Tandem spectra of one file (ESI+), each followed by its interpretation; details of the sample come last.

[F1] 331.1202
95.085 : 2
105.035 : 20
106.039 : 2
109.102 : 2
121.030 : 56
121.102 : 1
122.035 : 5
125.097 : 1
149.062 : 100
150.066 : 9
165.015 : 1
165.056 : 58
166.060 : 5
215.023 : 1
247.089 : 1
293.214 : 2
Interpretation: Likely formula C18H18O6 ([M+H]+, ion C18H19O6+). Likely class: Benzene and substituted derivatives. This scan alone may not settle the call. (p = 0.91). Eluted at 5.1 min.
Structure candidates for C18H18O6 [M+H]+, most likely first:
- O=C(OCCOCCOC(=O)c1ccc(O)cc1)c1ccccc1 (in silico): 0.15
- O=C(OCCOCCOC(=O)c1ccccc1O)c1ccccc1 (in silico): 0.06
- not listed: 0.79
Peaks:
- 105.035 C7H5O+
- 121.030 C7H5O2+
- 149.062 C9H9O2+
- 165.056 C9H9O3+

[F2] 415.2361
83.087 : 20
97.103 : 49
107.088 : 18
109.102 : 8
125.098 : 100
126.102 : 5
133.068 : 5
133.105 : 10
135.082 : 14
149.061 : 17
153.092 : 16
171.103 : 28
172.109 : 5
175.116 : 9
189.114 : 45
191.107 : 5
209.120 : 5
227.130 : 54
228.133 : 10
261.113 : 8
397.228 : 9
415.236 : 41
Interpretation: Ion formula probably C21H35O8+. (p = 0.67). Eluted at 4.8 min.
Peaks:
- 83.087 C6H11+
- 97.103 C7H13+
- 109.102 C8H13+
- 125.098 C8H13O+
- 135.082 C9H11O+
- 149.061 C9H9O2+
- 153.092 C9H13O2+
- 171.103 C9H15O3+
- 189.114 C9H17O4+
- 191.107 C12H15O2+
- 209.120 C12H17O3+
- 227.130 C12H19O4+
- 397.228 C21H33O7+
- 415.236 C21H35O8+ precursor

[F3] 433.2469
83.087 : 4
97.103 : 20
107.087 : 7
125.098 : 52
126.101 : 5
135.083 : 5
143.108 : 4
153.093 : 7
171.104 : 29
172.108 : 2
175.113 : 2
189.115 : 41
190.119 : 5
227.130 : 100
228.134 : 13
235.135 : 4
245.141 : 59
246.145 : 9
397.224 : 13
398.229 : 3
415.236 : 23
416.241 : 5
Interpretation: Probably not a sample metabolite as such: magnesium adduct ion, MgC18H39N3O5S+. (p = 0.54). Eluted at 4.8 min.

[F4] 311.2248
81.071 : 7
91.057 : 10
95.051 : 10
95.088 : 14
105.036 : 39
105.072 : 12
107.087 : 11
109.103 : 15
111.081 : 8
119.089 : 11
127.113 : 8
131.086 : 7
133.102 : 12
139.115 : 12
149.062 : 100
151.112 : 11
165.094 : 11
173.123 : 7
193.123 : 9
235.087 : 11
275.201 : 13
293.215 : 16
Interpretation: Composition C18H31O4+; not identified further. Much of the strong signal is not assigned to this ion. Eluted at 4.9 min.

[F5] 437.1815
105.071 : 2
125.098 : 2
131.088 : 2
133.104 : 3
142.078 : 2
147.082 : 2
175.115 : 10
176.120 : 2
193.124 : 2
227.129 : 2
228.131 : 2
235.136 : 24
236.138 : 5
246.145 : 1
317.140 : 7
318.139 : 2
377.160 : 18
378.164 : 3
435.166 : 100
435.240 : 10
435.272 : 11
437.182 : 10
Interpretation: Ion formula probably C20H30NaO9+. This scan alone may not settle the call. Eluted at 4.8 min.

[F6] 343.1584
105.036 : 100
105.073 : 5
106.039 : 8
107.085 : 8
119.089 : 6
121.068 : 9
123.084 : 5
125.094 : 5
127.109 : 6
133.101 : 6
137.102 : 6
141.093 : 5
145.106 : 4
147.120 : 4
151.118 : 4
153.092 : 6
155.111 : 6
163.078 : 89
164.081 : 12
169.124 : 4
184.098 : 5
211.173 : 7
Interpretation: Composition C20H23O5+; not identified further. This scan alone may not settle the call. Much of the strong signal is not assigned to this ion. Eluted at 4.3 min.

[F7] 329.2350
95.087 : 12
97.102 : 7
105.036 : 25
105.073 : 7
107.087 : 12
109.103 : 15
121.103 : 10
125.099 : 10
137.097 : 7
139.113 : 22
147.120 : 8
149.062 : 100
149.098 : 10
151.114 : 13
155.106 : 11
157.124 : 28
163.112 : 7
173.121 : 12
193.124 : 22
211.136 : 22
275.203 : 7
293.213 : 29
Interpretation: A weak lead: FA 18:2;O3, C18H32O5, [M+H]+. (p = 0.57). Eluted at 5.0 min.
Peaks:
- 95.087 C7H11+
- 97.102 C7H13+
- 107.087 C8H11+
- 109.103 C8H13+
- 121.103 C9H13+
- 137.097 C9H13O+
- 139.113 C9H15O+
- 149.062 C9H9O2+
- 151.114 C10H15O+
- 155.106 C9H15O2+
- 157.124 C9H17O2+
- 163.112 C11H15O+
- 275.203 C18H27O2+
- 293.213 C18H29O3+

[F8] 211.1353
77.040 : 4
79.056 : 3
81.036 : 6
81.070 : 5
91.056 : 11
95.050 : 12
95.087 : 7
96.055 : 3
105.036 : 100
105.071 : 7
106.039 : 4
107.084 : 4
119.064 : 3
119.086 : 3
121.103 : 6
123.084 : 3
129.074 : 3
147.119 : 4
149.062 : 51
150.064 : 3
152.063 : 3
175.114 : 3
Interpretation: Likely formula C12H18O3 ([M+H]+, ion C12H19O3+). Much of the strong signal is not assigned to this ion. Eluted at 5.0 min.

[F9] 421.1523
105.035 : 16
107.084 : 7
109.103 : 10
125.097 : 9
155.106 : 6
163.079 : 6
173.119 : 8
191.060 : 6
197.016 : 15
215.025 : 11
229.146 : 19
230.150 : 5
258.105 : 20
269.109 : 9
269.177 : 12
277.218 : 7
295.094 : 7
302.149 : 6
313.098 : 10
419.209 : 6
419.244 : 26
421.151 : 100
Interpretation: Ion formula probably C19H26NaO9+. This scan alone may not settle the call. Eluted at 4.5 min.

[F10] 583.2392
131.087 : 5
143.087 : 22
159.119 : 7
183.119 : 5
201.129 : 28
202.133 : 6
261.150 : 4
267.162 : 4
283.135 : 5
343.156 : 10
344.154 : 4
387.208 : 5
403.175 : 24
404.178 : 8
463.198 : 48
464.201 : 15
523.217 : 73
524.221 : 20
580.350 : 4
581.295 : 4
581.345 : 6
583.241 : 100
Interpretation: Ion formula probably C26H40NaO13+. This scan alone may not settle the call. (p = 0.75). Eluted at 5.0 min.
Peaks:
- 131.087 C10H11+
- 143.087 C11H11+
- 183.119 C14H15+
- 201.129 C14H17O+
- 267.162 C15H23O4+
- 283.135 C18H19O3+
- 343.156 C18H24NaO5+
- 403.175 C20H28NaO7+
- 523.217 C24H36NaO11+
- 583.241 C26H40NaO13+ precursor

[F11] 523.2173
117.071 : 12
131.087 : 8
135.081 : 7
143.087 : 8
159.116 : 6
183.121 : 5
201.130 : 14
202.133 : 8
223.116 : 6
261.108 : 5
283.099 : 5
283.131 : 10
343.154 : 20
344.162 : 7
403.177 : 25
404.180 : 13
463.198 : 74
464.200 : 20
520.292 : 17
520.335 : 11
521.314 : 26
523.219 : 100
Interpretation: Likely formula C24H36O11 ([M+Na]+, ion C24H36NaO11+). This scan alone may not settle the call. (p = 0.86). Eluted at 5.0 min.
Peaks:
- 117.071 C9H9+
- 131.087 C10H11+
- 135.081 C9H11O+
- 143.087 C11H11+
- 201.130 C14H17O+
- 223.116 C9H19O6+
- 261.108 C13H18NaO4+
- 283.099 C17H15O4+
- 343.154 C18H24NaO5+
- 523.219 C24H36NaO11+ precursor

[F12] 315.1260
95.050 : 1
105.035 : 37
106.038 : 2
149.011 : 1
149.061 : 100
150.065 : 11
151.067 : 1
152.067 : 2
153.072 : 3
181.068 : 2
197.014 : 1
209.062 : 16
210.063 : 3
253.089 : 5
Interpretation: Likely Diethylene glycol dibenzoate, O=C(OCCOCCOC(=O)c1ccccc1)c1ccccc1 or a close isomer (C18H18O5, [M+H]+). (p = 0.88). Eluted at 4.9 min.
Structure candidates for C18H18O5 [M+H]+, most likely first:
- Diethylene glycol dibenzoate, O=C(OCCOCCOC(=O)c1ccccc1)c1ccccc1: 0.48
- not listed: 0.52
Peaks:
- 105.035 C7H5O+
- 149.061 C9H9O2+
- 209.062 C14H9O2+
- 253.089 C16H13O3+

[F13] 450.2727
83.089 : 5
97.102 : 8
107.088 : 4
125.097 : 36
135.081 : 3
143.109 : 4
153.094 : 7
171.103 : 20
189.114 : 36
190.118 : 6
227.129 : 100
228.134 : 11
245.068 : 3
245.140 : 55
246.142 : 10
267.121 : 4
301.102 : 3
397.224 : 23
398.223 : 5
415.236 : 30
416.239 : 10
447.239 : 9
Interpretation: Ion formula probably C21H40NO9+. Eluted at 4.9 min.
Peaks:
- 97.102 C7H13+
- 125.097 C8H13O+
- 171.103 C9H15O3+
- 189.114 C9H17O4+
- 227.129 C12H19O4+
- 245.140 C12H21O5+
- 397.224 C21H33O7+
- 415.236 C21H35O8+

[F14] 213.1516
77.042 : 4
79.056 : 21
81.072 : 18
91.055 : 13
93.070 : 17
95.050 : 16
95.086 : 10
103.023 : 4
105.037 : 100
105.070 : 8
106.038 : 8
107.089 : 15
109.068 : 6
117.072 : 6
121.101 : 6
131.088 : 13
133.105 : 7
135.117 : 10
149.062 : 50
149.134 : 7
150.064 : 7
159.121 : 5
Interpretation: Low-mass fragments fit 149.134 C11H17+, 79.056 C6H7+. No confident formula. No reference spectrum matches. Eluted at 4.7 min.

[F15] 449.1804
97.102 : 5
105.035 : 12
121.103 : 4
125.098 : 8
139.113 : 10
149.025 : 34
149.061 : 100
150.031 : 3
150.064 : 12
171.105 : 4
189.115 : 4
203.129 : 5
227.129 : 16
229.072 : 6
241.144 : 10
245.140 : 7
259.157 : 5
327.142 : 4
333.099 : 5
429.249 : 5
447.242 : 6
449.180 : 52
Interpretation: Ion formula probably C21H30NaO9+. This scan alone may not settle the call. (p = 0.88). Eluted at 5.1 min.
Peaks:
- 97.102 C7H13+
- 105.035 C7H5O+
- 121.103 C9H13+
- 125.098 C8H13O+
- 139.113 C9H15O+
- 149.025 C8H5O3+
- 149.061 C9H9O2+
- 189.115 C9H17O4+
- 203.129 C10H19O4+
- 227.129 C12H19O4+
- 229.072 C10H13O6+
- 245.140 C12H21O5+
- 259.157 C13H23O5+
- 333.099 C15H18NaO7+
- 449.180 C21H30NaO9+ precursor

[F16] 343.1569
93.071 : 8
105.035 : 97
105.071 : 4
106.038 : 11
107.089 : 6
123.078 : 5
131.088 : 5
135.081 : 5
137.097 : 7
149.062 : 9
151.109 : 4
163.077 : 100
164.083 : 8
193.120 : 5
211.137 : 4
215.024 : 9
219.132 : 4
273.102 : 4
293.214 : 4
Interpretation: [M+H]+ of C20H22O5; best candidate, uncertain: Di(propylene glycol) dibenzoate, CC(COCC(C)OC(=O)c1ccccc1)OC(=O)c1ccccc1. Likely class: Benzene and substituted derivatives. (p = 0.58). Eluted at 5.1 min.
Structure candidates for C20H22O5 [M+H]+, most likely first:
- Di(propylene glycol) dibenzoate, CC(COCC(C)OC(=O)c1ccccc1)OC(=O)c1ccccc1: 0.58
- 2-(2-benzoyloxypropoxy)propyl benzoate, CC(COC(=O)c1ccccc1)OCC(C)OC(=O)c1ccccc1: 0.11
- 3-(3-benzoyloxypropoxy)propyl benzoate, O=C(OCCCOCCCOC(=O)c1ccccc1)c1ccccc1: 0.10
- 2-(1-benzoyloxypropan-2-yloxy)propyl benzoate, CC(COC(=O)c1ccccc1)OC(C)COC(=O)c1ccccc1: 0.09
- not listed: 0.12
Peaks:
- 93.071 C7H9+
- 105.035 C7H5O+
- 105.071 C8H9+
- 135.081 C9H11O+
- 137.097 C9H13O+
- 163.077 C10H11O2+

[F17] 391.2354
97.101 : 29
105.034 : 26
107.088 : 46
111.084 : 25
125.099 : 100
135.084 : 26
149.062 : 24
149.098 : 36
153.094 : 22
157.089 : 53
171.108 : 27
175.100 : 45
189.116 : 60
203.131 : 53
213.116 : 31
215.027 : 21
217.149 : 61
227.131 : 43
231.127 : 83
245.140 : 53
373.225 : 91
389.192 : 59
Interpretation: Ion formula probably C19H35O8+. This scan alone may not settle the call. Much of the strong signal is not assigned to this ion. Eluted at 4.4 min.

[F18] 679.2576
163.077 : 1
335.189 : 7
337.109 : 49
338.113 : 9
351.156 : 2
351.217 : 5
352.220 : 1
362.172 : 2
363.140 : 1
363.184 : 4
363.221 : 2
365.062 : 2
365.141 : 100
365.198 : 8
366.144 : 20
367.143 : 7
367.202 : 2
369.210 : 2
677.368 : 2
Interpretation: Tentative formulas, best first: C33H43O15+, score 0.37; C31H44NaO15+, score 0.10. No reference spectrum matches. Eluted at 4.3 min.

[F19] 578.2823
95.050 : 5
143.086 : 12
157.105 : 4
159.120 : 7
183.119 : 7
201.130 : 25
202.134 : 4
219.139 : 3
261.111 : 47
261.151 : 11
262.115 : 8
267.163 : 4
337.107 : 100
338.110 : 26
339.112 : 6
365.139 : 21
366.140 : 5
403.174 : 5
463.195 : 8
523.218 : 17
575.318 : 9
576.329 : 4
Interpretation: Composition C26H44NO13+; not identified further. This scan alone may not settle the call. Much of the strong signal is not assigned to this ion. Eluted at 5.1 min.

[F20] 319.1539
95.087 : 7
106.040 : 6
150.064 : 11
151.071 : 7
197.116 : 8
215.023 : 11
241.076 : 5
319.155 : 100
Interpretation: Likely formula C16H24O5 ([M+Na]+, ion C16H24NaO5+). Likely class: Benzene and substituted derivatives. This scan alone may not settle the call. (p = 0.88). Eluted at 5.1 min.
Structure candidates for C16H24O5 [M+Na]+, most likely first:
- 2-[2-(2-propoxyethoxy)ethoxy]ethyl benzoate, CCCOCCOCCOCCOC(=O)c1ccccc1 (in silico): 0.11
- 2-[2-(2-propan-2-yloxyethoxy)ethoxy]ethyl benzoate, CC(C)OCCOCCOCCOC(=O)c1ccccc1: 0.10
- not listed: 0.79
Peaks:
- 95.087 C7H11+
- 319.155 C16H24NaO5+ precursor

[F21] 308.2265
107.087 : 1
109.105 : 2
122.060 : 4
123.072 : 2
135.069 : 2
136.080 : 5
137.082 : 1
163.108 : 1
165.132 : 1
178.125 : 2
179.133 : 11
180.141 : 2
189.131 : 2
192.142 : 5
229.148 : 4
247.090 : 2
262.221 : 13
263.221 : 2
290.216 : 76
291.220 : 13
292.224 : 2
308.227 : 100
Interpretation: Losses from the precursor: H2O to 290.216, CH2O2 to 262.221. Tentative formulas, best first: C15H34NO3S+, score 0.12. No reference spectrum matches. Eluted at 4.2 min.

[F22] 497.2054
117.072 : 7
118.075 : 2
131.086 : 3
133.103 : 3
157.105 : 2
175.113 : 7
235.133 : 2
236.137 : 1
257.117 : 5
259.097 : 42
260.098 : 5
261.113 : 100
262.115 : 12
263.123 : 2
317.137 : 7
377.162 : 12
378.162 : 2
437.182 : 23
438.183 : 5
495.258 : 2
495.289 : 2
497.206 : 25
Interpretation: Ion formula probably C22H34NaO11+. This scan alone may not settle the call. (p = 0.70). Eluted at 4.7 min.
Peaks:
- 117.072 C9H9+
- 175.113 C12H15O+
- 317.137 C16H22NaO5+
- 377.162 C20H25O7+
- 497.206 C22H34NaO11+ precursor

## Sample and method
Species: Homo sapiens
Acquired on: maXis
Study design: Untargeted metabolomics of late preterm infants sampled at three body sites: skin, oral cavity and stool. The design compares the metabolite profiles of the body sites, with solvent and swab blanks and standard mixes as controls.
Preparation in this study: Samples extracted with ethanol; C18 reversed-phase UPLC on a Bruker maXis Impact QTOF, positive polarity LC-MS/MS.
Material: skin swab
Clinical group: healthy late preterm infant
Method: C18 RP-UPLC maXis Impact positive mode
